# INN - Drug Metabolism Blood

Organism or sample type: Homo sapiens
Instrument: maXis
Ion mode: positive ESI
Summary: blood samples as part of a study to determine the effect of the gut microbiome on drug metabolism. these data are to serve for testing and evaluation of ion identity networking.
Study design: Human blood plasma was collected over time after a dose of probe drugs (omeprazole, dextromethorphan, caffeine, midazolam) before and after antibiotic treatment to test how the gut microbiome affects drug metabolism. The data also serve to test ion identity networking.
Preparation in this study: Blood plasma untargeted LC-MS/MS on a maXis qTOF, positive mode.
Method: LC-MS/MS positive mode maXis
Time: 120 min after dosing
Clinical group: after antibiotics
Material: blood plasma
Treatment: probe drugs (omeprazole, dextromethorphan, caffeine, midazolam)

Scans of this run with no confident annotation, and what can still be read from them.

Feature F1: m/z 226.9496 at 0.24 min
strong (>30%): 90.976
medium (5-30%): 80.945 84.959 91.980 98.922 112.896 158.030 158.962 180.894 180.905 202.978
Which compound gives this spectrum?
Reads as salt cluster ion (C3HO4F3Na3+). This scan alone may not settle the call. (p = 0.94)

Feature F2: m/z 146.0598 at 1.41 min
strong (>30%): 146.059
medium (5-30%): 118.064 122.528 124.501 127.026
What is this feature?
Composition C9H8NO+; not identified further. This scan alone may not settle the call.

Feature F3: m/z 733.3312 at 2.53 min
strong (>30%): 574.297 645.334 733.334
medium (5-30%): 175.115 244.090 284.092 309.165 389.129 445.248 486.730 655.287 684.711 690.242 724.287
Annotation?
Tentative formulas, best first: C41H53N2O6S2+ (72% of fragment height). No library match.

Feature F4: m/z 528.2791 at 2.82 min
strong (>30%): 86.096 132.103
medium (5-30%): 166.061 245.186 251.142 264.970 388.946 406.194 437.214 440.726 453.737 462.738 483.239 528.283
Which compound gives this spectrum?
Losses from the precursor: C3H9NO2 to 437.214. Fragments with one fitting formula: 132.103 C6H14NO2+, 86.096 C5H12N+. No confident formula. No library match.

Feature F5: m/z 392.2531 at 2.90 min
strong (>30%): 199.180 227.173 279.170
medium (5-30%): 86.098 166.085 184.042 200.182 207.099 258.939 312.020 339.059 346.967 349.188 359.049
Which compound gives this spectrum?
Likely formula C21H33N3O4 ([M+H]+, ion C21H34N3O4+). (p = 0.76).
Fragment ions: 227.173: C12H23N2O2+; 207.099: C12H15O3+; 199.180: C11H23N2O+; 166.085: C9H12NO2+
Structure candidates for C21H33N3O4 [M+H]+, most likely first: Leu-Leu-Phe, CC(C)CC(N)C(=O)NC(CC(C)C)C(=O)NC(Cc1ccccc1)C(=O)O 0.34; Leu-Ile-Phe, CCC(C)C(NC(=O)C(N)CC(C)C)C(=O)NC(Cc1ccccc1)C(=O)O 0.16; Ile-Leu-Phe, CCC(C)C(N)C(=O)NC(CC(C)C)C(=O)NC(Cc1ccccc1)C(=O)O 0.09; Ile-Ile-Phe, CCC(C)C(N)C(=O)NC(C(=O)NC(Cc1ccccc1)C(=O)O)C(C)CC 0.07; CCCCC(N)C(=O)NC(CC(C)C)C(=O)NC(Cc1ccccc1)C(=O)O 0.05; none of these 0.29

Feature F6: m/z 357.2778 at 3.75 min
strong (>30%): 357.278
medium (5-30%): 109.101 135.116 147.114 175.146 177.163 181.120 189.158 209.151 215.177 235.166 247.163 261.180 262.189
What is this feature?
Best ion formula, uncertain: C24H37O2+. (p = 0.86).
Fragment ions: 357.278: precursor; 261.180: C17H25O2+; 235.166: C15H23O2+; 215.177: C16H23+; 209.151: C13H21O2+; 181.120: C11H17O2+; 177.163: C13H21+; 175.146: C13H19+; 147.114: C11H15+; 135.116: C10H15+; 109.101: C8H13+

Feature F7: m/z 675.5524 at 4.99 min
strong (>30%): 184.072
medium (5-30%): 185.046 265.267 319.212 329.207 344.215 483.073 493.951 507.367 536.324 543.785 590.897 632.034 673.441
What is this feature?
Likely formula C37H75N2O6P ([M+H]+, ion C37H76N2O6P+). This scan alone may not settle the call. (p = 0.72)

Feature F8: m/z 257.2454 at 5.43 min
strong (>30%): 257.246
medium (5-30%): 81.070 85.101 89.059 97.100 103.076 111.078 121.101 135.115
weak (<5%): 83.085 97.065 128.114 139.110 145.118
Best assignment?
Best ion formula, uncertain: C16H33O2+. Likely class: Fatty Acyls. (p = 0.86).
Fragment ions: 257.246: precursor; 139.110: C9H15O+; 135.115: C10H15+; 121.101: C9H13+; 111.078: C7H11O+; 103.076: C5H11O2+; 97.100: C7H13+; 97.065: C6H9O+; 85.101: C6H13+; 83.085: C6H11+; 81.070: C6H9+
Structure candidates for C16H32O2 [M+H]+, most likely first: Methyl pentadecanoate, CCCCCCCCCCCCCCC(=O)OC 0.24; none of these 0.76

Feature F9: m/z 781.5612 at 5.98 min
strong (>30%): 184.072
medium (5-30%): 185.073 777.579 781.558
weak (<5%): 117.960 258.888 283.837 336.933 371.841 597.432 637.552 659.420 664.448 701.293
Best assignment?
A weak lead: PC 36:5, C44H78NO8P, [M+H]+. What was isolated is the M+1 isotope of that ion. (p = 0.57)

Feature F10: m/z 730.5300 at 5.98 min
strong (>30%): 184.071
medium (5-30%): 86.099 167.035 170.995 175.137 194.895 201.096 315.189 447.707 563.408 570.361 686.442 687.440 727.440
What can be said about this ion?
Likely formula C40H76NO8P ([M+H]+, ion C40H77NO8P+). This scan alone may not settle the call. (p = 0.85).
Fragment ions: 563.408: C30H60O7P+; 315.189: C13H32O6P+; 184.071: C5H15NO4P+

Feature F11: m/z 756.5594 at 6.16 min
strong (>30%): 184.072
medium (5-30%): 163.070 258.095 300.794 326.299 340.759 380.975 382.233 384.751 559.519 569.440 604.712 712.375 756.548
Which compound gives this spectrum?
A weak lead: PC 34:3, C42H78NO8P, [M+H]+. (p = 0.58).
Fragment ions: 184.072: C5H15NO4P+

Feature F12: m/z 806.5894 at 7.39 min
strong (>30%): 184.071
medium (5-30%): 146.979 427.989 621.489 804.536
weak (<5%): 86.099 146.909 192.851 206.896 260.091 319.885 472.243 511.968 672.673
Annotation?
A weak lead: PC 35:1;O2, C43H84NO10P, [M+H]+. (p = 0.58).
Fragment ions: 260.091: C14H14NO4+; 184.071: C5H15NO4P+
